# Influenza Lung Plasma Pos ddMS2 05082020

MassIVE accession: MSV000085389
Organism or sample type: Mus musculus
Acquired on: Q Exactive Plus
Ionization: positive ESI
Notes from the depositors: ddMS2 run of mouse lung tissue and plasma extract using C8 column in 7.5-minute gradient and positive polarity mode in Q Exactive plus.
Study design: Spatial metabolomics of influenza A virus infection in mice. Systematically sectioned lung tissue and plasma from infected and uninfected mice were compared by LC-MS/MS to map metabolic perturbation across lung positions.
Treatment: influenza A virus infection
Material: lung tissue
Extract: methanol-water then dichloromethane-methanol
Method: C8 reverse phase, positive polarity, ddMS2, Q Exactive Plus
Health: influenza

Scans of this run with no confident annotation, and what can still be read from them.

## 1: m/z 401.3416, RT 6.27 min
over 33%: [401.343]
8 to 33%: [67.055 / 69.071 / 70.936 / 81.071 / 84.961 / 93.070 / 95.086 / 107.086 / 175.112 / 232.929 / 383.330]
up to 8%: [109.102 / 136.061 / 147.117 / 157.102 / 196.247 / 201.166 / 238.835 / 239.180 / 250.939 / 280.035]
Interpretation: Tentatively 7-Oxocholesterol, CC(C)CCCC(C)C1CCC2C3C(=O)C=C4CC(O)CCC4(C)C3CCC12C or a related isomer (C27H44O2, [M+H]+).
Possible structures for C27H44O2 [M+H]+ (probability): 7-Oxocholesterol, CC(C)CCCC(C)C1CCC2C3C(=O)C=C4CC(O)CCC4(C)C3CCC12C 0.13; CC(C)CCCC(C)C1CCC2C1(C)CCC1C3(C)CCC(O)CC3=CC3OC312 0.07; 25-Hydroxytachysterol 3, CC1=C(C=CC2=CCCC3(C)C2CCC3C(C)CCCC(C)(C)O)CC(O)CC1 0.06; CC(C)CCCC(C)C1CCC2C3=C(C(=O)CC21C)C1(C)CCC(O)CC1CC3 0.06; other 0.68
Peak assignments: m/z 67.055 C5H7+; m/z 69.071 C5H9+; m/z 81.071 C6H9+; m/z 93.070 C7H9+; m/z 95.086 C7H11+; m/z 107.086 C8H11+; m/z 109.102 C8H13+; m/z 147.117 C11H15+; m/z 157.102 C12H13+; m/z 175.112 C12H15O+; m/z 201.166 C15H21+; m/z 401.343 precursor

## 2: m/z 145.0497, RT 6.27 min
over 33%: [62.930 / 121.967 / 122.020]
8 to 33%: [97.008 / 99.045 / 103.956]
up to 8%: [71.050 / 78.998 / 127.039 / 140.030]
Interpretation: The ion is C6H9O4+. Much of the strong signal is not assigned to this ion.

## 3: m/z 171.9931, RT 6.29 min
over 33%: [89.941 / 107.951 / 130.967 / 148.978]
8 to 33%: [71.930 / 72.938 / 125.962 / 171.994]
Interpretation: Likely inorganic or metal-containing ion.

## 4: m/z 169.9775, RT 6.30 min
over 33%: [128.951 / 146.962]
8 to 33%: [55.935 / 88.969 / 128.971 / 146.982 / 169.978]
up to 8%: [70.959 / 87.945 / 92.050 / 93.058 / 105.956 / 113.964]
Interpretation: Likely inorganic or metal-containing ion.

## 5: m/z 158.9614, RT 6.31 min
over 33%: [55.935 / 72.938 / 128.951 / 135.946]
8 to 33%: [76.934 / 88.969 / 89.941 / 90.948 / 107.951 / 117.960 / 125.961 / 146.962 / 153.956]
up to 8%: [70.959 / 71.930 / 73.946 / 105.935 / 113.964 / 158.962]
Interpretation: Likely inorganic or metal-containing ion.

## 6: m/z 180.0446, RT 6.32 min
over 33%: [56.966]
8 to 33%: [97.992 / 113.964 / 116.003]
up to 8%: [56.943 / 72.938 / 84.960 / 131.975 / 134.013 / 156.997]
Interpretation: Reads as calcium adduct ion (CaC6H10N3O+).

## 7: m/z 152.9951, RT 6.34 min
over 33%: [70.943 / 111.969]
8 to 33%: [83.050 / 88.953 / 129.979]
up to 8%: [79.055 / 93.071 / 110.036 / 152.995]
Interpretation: Formula: undetermined. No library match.

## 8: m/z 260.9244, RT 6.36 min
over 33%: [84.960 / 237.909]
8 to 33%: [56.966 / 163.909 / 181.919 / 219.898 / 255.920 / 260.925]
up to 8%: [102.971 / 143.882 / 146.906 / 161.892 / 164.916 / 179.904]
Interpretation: Likely inorganic or metal-containing ion.
